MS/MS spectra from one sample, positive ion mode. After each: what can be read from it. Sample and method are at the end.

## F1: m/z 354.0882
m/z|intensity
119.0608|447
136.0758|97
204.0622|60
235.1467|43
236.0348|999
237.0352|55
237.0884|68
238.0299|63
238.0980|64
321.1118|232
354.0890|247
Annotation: [M+H]+ of C16H14F3N3OS, probably Cc1c(OCC(F)(F)F)ccnc1CSc1nc2ccccc2[nH]1. (p = 0.81). Retention 4.1 min.
Possible structures for C16H14F3N3OS [M+H]+ (probability): Cc1c(OCC(F)(F)F)ccnc1CSc1nc2ccccc2[nH]1 (0.81); something else (0.19)
Peak formulas, by exact mass: 136.0758 = C8H10NO+; 204.0622 = C12H8F2N+; 237.0884 = C14H12F3+; 238.0980 = C14H12N3O+; 354.0890 = C16H15F3N3OS+ precursor

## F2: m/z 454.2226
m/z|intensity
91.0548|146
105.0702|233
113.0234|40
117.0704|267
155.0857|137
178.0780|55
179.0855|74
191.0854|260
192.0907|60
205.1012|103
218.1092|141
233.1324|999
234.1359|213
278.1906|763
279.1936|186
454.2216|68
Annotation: [M+H]+ of C26H31NO6, probably C[N+](C)(CCC=C1c2ccccc2CCc2ccccc21)C1OC(C(=O)[O-])C(O)C(O)C1O. (p = 0.77). Retention 4.2 min.
Possible structures for C26H31NO6 [M+H]+ (probability): C[N+](C)(CCC=C1c2ccccc2CCc2ccccc21)C1OC(C(=O)[O-])C(O)C(O)C1O (0.77); something else (0.23)
Peak formulas, by exact mass: 91.0548 = C7H7+ benzyl/tropylium; 105.0702 = C8H9+; 113.0234 = C5H5O3+; 117.0704 = C9H9+; 155.0857 = C12H11+; 179.0855 = C14H11+; 191.0854 = C15H11+; 205.1012 = C16H13+ (piece *C=C1c2ccccc2CCc2ccccc21); 218.1092 = C17H14+•; 233.1324 = C18H17+ (piece *CCC=C1c2ccccc2CCc2ccccc21); 278.1906 = C20H24N+; 454.2216 = C26H32NO6+ precursor

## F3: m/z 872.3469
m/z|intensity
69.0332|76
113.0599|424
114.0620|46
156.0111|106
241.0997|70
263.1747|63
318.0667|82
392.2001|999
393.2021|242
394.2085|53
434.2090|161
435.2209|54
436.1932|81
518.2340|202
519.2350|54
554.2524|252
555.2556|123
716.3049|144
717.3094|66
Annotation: Fragments with one fitting formula: 113.0599 C6H9O2+, 69.0332 C4H5O+. Retention 4.3 min.

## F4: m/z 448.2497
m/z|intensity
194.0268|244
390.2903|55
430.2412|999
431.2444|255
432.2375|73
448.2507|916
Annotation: Best ion formula, uncertain: C25H38NO4S+. (p = 0.53). Retention 7.4 min.
Peak formulas, by exact mass: 194.0268 = C9H8NO2S+; 430.2412 = C25H36NO3S+ (loss of H2O); 448.2507 = C25H38NO4S+ precursor

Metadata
Sample origin: Homo sapiens
Acquired on: maXis
Preparation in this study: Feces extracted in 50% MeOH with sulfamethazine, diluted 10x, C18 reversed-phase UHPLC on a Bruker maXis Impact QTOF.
Sample: method: C18 RP-UHPLC, Bruker maXis Impact; treatment: with buffer; extract: 50% methanol; material: feces; clinical group: HIV infection with opioid and methamphetamine addiction
Dataset: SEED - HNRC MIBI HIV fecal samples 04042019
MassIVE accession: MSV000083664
